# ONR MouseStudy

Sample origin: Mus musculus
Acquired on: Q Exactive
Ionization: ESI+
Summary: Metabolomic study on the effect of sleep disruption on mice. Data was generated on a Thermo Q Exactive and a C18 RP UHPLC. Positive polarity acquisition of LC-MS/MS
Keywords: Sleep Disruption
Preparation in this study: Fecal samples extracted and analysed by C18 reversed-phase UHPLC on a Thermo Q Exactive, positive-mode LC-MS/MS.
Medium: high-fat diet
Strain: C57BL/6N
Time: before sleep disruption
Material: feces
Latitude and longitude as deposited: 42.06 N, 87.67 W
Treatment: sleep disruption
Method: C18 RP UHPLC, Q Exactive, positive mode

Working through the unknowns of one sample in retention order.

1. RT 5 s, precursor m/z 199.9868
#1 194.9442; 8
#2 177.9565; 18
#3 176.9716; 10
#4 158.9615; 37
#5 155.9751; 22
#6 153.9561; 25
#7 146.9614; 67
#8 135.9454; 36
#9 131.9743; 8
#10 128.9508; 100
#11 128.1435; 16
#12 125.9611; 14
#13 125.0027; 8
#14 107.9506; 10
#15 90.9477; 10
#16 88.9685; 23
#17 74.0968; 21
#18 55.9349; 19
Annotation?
Reads as inorganic or metal-containing ion.

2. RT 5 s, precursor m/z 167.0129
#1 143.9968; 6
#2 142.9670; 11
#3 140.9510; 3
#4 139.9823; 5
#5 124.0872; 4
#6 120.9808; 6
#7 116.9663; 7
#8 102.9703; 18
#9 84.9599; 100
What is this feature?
Probably not a sample metabolite as such: calcium adduct ion, CaC5H7N2O2+.

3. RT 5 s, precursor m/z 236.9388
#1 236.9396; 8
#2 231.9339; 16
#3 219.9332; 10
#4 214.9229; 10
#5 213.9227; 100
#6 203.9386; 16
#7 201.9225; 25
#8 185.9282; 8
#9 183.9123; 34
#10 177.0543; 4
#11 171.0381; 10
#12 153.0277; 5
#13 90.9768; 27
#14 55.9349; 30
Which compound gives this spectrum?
Reads as inorganic or metal-containing ion.

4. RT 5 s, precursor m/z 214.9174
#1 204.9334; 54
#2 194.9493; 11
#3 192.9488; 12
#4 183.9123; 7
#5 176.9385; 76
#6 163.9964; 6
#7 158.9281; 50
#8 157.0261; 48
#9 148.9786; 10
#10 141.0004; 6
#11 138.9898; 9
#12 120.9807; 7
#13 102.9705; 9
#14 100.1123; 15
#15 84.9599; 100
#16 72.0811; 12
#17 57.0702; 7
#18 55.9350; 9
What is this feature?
Reads as inorganic or metal-containing ion.

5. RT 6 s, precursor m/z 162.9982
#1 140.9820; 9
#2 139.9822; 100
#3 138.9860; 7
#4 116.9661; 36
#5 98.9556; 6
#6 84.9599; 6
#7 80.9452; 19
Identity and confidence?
Reads as inorganic or metal-containing ion.

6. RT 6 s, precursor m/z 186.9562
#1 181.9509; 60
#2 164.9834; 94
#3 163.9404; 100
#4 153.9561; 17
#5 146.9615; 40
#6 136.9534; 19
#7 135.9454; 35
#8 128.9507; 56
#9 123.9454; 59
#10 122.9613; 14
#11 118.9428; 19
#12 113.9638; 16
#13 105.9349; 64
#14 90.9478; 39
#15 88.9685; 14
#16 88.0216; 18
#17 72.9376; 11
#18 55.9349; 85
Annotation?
Reads as inorganic or metal-containing ion.

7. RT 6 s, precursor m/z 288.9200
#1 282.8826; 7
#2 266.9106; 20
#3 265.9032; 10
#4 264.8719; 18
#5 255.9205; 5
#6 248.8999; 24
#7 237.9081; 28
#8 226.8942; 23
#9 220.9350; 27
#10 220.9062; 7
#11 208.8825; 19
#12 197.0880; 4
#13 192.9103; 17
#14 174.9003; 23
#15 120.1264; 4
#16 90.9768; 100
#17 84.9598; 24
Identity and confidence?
Reads as inorganic or metal-containing ion.

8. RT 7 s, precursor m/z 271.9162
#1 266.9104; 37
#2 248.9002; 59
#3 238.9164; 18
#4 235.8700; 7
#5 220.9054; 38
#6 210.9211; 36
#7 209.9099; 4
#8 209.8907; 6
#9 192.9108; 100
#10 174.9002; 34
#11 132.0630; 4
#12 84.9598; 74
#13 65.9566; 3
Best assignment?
Reads as inorganic or metal-containing ion.

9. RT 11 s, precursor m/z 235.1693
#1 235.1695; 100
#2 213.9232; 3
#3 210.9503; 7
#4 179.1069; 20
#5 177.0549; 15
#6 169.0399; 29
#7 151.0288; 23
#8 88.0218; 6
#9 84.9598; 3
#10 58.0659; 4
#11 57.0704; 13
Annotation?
Composition C15H23O2+; not identified further.

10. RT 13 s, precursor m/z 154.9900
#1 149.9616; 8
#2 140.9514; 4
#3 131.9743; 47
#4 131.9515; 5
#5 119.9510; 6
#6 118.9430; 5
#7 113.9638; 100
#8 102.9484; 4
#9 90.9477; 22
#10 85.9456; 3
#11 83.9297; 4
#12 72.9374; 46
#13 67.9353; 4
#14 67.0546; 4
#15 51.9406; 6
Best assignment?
Reads as inorganic or metal-containing ion.

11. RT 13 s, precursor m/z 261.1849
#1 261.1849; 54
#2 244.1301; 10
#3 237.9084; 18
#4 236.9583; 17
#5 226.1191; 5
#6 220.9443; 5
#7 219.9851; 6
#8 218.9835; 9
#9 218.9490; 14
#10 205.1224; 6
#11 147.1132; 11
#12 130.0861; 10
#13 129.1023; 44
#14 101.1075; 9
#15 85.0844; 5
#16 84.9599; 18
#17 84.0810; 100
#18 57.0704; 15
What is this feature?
Low-mass fragments fit 101.1075 C5H13N2+, 84.0810 C5H10N+, 57.0704 C4H9+.

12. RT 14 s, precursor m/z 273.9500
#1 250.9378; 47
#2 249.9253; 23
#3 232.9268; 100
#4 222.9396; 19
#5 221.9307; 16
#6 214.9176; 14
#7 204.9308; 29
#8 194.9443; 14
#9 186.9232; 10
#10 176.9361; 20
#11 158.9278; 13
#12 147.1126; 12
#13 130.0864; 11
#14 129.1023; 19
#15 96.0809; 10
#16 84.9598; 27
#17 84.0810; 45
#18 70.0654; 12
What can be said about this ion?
Reads as inorganic or metal-containing ion.

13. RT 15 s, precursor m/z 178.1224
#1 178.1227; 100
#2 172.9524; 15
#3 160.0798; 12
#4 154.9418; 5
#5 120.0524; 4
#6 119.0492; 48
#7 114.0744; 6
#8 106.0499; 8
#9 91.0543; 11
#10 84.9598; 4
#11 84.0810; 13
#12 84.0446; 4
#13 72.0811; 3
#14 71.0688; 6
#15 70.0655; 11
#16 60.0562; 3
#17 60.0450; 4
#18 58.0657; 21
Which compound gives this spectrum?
Likely formula C11H15NO ([M+H]+, ion C11H16NO+).
Peak formulas, by exact mass: 58.0657 C3H8N+; 60.0450 C2H6NO+; 70.0655 C4H8N+; 72.0811 C4H10N+; 84.0446 C4H6NO+ loss of C7H10; 84.0810 C5H10N+ loss of C6H6O; 91.0543 C7H7+ loss of C4H9NO; 119.0492 C8H7O+ loss of C3H9N; 178.1227 precursor

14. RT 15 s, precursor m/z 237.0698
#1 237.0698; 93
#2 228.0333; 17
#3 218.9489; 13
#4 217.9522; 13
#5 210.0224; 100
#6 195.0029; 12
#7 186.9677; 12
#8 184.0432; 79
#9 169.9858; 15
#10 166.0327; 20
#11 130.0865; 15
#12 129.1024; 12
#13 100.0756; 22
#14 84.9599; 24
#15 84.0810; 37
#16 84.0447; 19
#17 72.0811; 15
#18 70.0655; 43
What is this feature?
Low-mass fragments fit 84.0810 C5H10N+, 84.0447 C4H6NO+, 72.0811 C4H10N+, 70.0655 C4H8N+.

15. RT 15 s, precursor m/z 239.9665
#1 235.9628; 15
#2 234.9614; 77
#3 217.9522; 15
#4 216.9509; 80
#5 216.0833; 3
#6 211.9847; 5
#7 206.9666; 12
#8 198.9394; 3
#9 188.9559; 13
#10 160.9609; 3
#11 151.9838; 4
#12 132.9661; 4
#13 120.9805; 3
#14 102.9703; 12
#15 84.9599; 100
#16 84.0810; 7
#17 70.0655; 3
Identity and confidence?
Reads as inorganic or metal-containing ion.

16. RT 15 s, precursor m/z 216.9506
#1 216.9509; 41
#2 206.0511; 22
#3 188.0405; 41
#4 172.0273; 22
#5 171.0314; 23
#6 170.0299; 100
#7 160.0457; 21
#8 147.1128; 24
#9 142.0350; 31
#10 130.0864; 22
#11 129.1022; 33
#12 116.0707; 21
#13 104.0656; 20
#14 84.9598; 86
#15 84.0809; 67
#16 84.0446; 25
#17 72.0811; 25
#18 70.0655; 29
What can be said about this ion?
Unassigned.

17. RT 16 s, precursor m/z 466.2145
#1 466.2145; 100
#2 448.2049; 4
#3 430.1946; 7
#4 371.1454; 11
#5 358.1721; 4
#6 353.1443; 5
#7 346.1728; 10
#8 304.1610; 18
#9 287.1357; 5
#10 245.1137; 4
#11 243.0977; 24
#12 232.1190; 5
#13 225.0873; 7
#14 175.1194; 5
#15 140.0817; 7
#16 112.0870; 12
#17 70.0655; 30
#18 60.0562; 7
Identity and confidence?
Likely formula C17H31N5O10 ([M+H]+, ion C17H32N5O10+). Likely class: Carboxylic acids and derivatives.
Chance of each structure for C17H31N5O10 [M+H]+: N=C(N)NCCCC(NCC(=O)C(O)C(O)C(O)CO)C(=O)NC(CCC(=O)O)C(=O)O (in silico) 10%; NC(N)=NCCCC(NCC1(O)OCC(O)C(O)C1O)C(=O)NC(CCC(=O)O)C(=O)O (in silico) 7%; other 83%
Peak formulas, by exact mass: 70.0655 C4H8N+; 112.0870 C5H10N3+; 140.0817 C6H10N3O+; 175.1194 C6H15N4O2+; 225.0873 C10H13N2O4+; 243.0977 C10H15N2O5+; 245.1137 C10H17N2O5+; 304.1610 C11H22N5O5+; 371.1454 C16H23N2O8+ loss of CH9N3O2; 430.1946 C17H28N5O8+ loss of 2 H2O; 448.2049 C17H30N5O9+ loss of H2O; 466.2145 precursor

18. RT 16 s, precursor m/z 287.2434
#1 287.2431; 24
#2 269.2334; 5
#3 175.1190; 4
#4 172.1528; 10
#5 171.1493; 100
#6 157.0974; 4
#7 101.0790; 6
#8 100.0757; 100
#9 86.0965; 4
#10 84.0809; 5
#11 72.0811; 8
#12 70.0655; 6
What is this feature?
[M+H]+ of C14H30N4O2, probably N1,N12-Diacetylspermine, CC(=O)NCCCNCCCCNCCCNC(C)=O. Likely class: Carboximidic acids and derivatives.
Chance of each structure for C14H30N4O2 [M+H]+: N1,N12-Diacetylspermine, CC(=O)NCCCNCCCCNCCCNC(C)=O 72%; other 28%
Peak formulas, by exact mass: 70.0655 C4H8N+; 72.0811 C4H10N+; 84.0809 C5H10N+; 86.0965 C5H12N+; 100.0757 C5H10NO+ (piece *CCCNC(C)=O); 171.1493 C9H19N2O+ (piece *CCCCNCCCNC(C)=O); 269.2334 C14H29N4O+ loss of H2O; 287.2431 precursor

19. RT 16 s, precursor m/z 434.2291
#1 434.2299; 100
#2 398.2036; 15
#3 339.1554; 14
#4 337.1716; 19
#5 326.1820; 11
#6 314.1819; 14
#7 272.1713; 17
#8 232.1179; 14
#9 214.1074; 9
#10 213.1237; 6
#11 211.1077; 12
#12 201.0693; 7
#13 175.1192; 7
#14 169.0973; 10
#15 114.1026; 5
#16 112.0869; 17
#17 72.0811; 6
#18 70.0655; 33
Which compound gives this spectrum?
Low-mass fragments fit 72.0811 C4H10N+, 70.0655 C4H8N+.

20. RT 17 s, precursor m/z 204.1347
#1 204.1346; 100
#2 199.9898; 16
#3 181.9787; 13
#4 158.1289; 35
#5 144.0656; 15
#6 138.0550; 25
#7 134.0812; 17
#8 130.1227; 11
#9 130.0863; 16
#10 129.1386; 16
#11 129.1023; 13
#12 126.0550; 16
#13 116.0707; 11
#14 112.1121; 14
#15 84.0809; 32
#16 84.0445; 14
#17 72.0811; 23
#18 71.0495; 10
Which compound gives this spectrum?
Best ion formula, uncertain: C8H18N3O3+. A better scan would help confirm this.
Peak formulas, by exact mass: 71.0495 C4H7O+; 72.0811 C4H10N+; 84.0445 C4H6NO+; 84.0809 C5H10N+; 112.1121 C7H14N+ loss of CH4N2O3; 116.0707 C5H10NO2+ loss of C3H8N2O; 126.0550 C6H8NO2+ loss of C2H10N2O; 129.1023 C6H13N2O+ loss of C2H5NO2; 129.1386 C7H17N2+ loss of CHNO3; 130.0863 C6H12NO2+ loss of C2H6N2O; 130.1227 C7H16NO+ loss of CH2N2O2; 134.0812 C5H12NO3+ loss of C3H6N2; 144.0656 C6H10NO3+ loss of C2H8N2; 158.1289 C7H16N3O+ loss of CH2O2; 204.1346 precursor

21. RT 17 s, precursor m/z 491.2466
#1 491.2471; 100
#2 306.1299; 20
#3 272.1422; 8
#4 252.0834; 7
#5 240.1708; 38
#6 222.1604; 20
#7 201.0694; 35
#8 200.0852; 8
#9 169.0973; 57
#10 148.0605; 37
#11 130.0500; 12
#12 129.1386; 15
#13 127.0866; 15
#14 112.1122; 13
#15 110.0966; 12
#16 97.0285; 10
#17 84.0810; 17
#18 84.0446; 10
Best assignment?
Low-mass fragments fit 130.0500 C5H8NO3+, 129.1386 C7H17N2+, 112.1122 C7H14N+, 110.0966 C7H12N+, 84.0810 C5H10N+, 84.0446 C4H6NO+.

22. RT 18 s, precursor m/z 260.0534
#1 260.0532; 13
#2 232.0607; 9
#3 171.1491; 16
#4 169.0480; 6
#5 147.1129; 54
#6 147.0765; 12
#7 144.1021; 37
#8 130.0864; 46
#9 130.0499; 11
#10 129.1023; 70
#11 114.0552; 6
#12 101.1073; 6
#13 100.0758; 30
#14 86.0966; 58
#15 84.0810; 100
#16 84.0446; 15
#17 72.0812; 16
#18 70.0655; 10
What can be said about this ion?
Best ion formula, uncertain: C8H15KNO6+. Another ion of the same compound would help confirm this.
Peak formulas, by exact mass: 70.0655 C4H8N+; 72.0812 C4H10N+; 84.0446 C4H6NO+; 84.0810 C5H10N+; 86.0966 C5H12N+; 100.0758 C5H10NO+; 114.0552 C5H8NO2+; 130.0499 C5H8NO3+; 130.0864 C6H12NO2+; 260.0532 precursor

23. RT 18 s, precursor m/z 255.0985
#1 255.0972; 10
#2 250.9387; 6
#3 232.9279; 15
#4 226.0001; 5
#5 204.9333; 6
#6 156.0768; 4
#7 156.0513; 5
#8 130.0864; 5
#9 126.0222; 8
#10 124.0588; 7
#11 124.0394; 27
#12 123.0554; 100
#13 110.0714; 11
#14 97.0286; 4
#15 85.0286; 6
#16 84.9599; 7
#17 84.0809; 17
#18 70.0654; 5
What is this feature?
Best ion formula, uncertain: C11H15N2O5+.
Peak formulas, by exact mass: 70.0654 C4H8N+; 84.0809 C5H10N+; 85.0286 C4H5O2+; 97.0286 C5H5O2+; 123.0554 C6H7N2O+; 124.0394 C6H6NO2+; 130.0864 C6H12NO2+; 255.0972 precursor

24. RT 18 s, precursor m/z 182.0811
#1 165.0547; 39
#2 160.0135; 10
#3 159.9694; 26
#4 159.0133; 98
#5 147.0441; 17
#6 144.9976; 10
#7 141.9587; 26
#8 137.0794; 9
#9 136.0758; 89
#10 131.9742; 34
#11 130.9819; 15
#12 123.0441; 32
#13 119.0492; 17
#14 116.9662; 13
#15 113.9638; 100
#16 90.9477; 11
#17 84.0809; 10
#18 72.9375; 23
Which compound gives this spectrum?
Composition C9H12NO3+; not identified further. Much of the strong signal is not assigned to this ion.

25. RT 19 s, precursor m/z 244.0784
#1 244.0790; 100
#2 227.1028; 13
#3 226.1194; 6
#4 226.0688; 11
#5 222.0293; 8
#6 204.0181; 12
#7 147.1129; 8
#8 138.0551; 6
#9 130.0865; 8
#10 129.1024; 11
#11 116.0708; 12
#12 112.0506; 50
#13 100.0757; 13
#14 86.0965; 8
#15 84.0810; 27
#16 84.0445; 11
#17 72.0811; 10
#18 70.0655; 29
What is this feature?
Likely formula C8H15NO6 ([M+Na]+, ion C8H15NNaO6+). Likely class: Organooxygen compounds.
Chance of each structure for C8H15NO6 [M+Na]+: N-acetylglucosamine, CC(=O)NC1C(O)OC(CO)C(O)C1O 25%; CN(C=O)C1C(O)OC(CO)C(O)C1O 14%; N-Acetyl-D-Mannosamine, CC(=O)NC(C=O)C(O)C(O)C(O)CO 9%; other 52%
Peak formulas, by exact mass: 70.0655 C4H8N+; 72.0811 C4H10N+; 84.0445 C4H6NO+; 84.0810 C5H10N+; 86.0965 C5H12N+; 100.0757 C5H10NO+; 116.0708 C5H10NO2+; 130.0865 C6H12NO2+; 138.0551 C7H8NO2+; 226.0688 C8H13NNaO5+ loss of H2O; 244.0790 precursor
